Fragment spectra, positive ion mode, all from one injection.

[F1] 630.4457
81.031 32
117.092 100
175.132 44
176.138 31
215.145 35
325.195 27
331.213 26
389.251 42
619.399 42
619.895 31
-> Small ions: 117.092 C6H13O2+. Eluted at 7.6 min.

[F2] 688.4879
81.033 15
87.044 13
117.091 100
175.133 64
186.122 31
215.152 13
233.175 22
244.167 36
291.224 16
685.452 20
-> Small ions: 117.091 C6H13O2+, 87.044 C4H7O2+. Eluted at 8.0 min.

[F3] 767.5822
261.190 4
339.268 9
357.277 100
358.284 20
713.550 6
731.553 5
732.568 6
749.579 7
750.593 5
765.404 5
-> Ion formula C48H79O7+; adduct and structure open. A better scan would help confirm this. Eluted at 8.1 min.

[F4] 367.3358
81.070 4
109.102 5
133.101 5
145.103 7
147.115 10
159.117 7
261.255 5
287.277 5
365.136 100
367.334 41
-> Ion formula C27H43+; adduct and structure open. A better scan would help confirm this. Much of the strong signal is not assigned to this ion. Eluted at 7.9 min.

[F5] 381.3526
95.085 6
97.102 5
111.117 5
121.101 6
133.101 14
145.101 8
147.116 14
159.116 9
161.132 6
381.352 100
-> Best ion formula, uncertain: C28H45+. Eluted at 8.1 min.
Annotated peaks: 97.102 C7H13+; 111.117 C8H15+; 121.101 C9H13+; 133.101 C10H13+; 145.101 C11H13+; 147.116 C11H15+; 159.116 C12H15+; 161.132 C12H17+; 381.352 C28H45+ (precursor)

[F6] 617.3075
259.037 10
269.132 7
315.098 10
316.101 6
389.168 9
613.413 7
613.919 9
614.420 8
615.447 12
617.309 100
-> No annotation. Eluted at 7.5 min.

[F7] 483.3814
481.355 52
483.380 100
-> Ion formula C30H52NaO3+; adduct and structure open. A better scan would help confirm this. Eluted at 7.7 min.

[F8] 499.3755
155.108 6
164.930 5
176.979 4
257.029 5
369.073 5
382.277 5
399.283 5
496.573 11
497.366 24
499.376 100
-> Best ion formula, uncertain: C30H52NaO4+. A better scan would help confirm this. Eluted at 7.9 min.

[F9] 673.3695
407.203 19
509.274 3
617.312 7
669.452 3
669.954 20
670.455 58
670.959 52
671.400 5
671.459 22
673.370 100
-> Best ion formula, uncertain: C39H54NaO8+. Another ion of the same compound would help confirm this. Much of the strong signal is not assigned to this ion. Eluted at 7.9 min.

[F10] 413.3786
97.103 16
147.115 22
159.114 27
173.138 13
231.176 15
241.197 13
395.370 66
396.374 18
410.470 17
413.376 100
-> Best ion formula, uncertain: C29H49O+. Eluted at 7.8 min.

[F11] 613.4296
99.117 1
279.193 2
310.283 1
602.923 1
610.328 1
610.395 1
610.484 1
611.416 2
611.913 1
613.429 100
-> Best ion formula, uncertain: C32H62NaO9+. Another ion of the same compound would help confirm this. Eluted at 7.6 min.

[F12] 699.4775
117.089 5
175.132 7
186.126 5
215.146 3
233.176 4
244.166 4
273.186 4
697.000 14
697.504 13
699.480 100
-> Best ion formula, uncertain: C40H68NaO8+. Another ion of the same compound would help confirm this. Eluted at 8.0 min.

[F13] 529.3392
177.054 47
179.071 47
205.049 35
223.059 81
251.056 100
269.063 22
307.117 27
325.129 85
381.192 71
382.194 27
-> Best ion formula, uncertain: C28H49O9+. A better scan would help confirm this. Eluted at 7.5 min.

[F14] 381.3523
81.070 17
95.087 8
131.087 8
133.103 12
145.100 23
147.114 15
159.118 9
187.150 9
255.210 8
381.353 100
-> Best ion formula, uncertain: C28H45+. A better scan would help confirm this. Eluted at 8.1 min.

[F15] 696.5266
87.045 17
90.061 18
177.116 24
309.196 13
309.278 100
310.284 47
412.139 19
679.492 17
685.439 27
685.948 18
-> Best ion formula, uncertain: C36H74NO11+. A better scan would help confirm this. Eluted at 7.6 min.

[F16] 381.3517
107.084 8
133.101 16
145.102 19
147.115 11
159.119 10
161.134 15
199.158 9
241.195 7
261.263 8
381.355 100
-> Small ions: 145.102 C11H13+, 133.101 C10H13+. Eluted at 8.1 min.

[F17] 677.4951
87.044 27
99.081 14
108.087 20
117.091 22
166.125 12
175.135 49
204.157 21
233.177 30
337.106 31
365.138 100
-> Small ions: 117.091 C6H13O2+, 99.081 C6H11O+, 87.044 C4H7O2+. Eluted at 8.0 min.

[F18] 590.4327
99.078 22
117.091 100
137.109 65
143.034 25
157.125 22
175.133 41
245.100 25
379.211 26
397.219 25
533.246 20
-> Small ions: 117.091 C6H13O2+. Eluted at 7.4 min.

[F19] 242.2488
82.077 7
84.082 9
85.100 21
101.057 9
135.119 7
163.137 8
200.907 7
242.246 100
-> Best ion formula, uncertain: C15H32NO+. A better scan would help confirm this. Eluted at 7.5 min.

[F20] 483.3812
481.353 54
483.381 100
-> Ion formula C30H52NaO3+; adduct and structure open. A better scan would help confirm this. Eluted at 7.7 min.

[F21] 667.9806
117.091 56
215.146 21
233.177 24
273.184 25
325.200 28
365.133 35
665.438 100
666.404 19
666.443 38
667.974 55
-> Small ions: 117.091 C6H13O2+. Eluted at 7.8 min.

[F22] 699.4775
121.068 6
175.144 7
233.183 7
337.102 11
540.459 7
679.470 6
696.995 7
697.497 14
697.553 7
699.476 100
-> Neutral losses: HF to 679.470. Eluted at 8.0 min.

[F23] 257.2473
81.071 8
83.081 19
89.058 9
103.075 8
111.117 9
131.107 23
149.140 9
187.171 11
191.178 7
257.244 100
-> Small ions: 131.107 C7H15O2+, 111.117 C8H15+. Eluted at 7.5 min.

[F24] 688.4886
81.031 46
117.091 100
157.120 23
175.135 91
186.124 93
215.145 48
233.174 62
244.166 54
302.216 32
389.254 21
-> Small ions: 117.091 C6H13O2+. Eluted at 8.0 min.

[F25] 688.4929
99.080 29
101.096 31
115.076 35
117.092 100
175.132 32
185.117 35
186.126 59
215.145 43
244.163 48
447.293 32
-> Small ions: 117.092 C6H13O2+, 115.076 C6H11O2+, 101.096 C6H13O+, 99.080 C6H11O+. Eluted at 8.1 min.

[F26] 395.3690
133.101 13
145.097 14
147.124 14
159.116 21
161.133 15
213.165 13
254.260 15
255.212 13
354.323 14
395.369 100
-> Ion formula C29H47+; adduct and structure open. A better scan would help confirm this. Eluted at 7.8 min.

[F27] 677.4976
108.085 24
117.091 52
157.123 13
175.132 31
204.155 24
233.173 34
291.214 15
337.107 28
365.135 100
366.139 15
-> Best ion formula, uncertain: C40H69O8+. A better scan would help confirm this. Eluted at 8.0 min.

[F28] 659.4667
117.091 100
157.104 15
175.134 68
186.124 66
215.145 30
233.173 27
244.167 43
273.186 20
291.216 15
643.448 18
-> Small ions: 117.091 C6H13O2+. Eluted at 7.8 min.

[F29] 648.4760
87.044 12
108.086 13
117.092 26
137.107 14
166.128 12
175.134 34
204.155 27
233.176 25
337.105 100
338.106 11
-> Small ions: 137.107 C8H13N2+, 117.092 C6H13O2+, 87.044 C4H7O2+. Eluted at 7.8 min.

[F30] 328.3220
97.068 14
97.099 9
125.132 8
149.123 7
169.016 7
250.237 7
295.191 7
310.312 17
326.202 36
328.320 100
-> Ion formula C20H42NO2+; adduct and structure open. A better scan would help confirm this. Eluted at 7.8 min.

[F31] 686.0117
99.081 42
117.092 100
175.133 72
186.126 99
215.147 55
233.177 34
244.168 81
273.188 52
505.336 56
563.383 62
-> Small ions: 117.092 C6H13O2+, 99.081 C6H11O+. Eluted at 8.0 min.

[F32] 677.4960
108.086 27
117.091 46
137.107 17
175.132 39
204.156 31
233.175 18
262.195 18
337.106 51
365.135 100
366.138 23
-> Best ion formula, uncertain: C40H69O8+. A better scan would help confirm this. Eluted at 8.0 min.

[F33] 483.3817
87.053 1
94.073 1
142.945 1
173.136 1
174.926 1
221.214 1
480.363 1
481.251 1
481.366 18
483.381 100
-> Best ion formula, uncertain: C30H52NaO3+. A better scan would help confirm this. Eluted at 7.7 min.

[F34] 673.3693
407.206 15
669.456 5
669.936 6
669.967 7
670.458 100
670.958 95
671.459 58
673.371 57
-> Best ion formula, uncertain: C39H54NaO8+. Another ion of the same compound would help confirm this. Much of the strong signal is not assigned to this ion. Eluted at 7.9 min.

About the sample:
Source: Homo sapiens
Mass spectrometer: maXis
This injection: material: feces
Dataset: Danone fermentation study
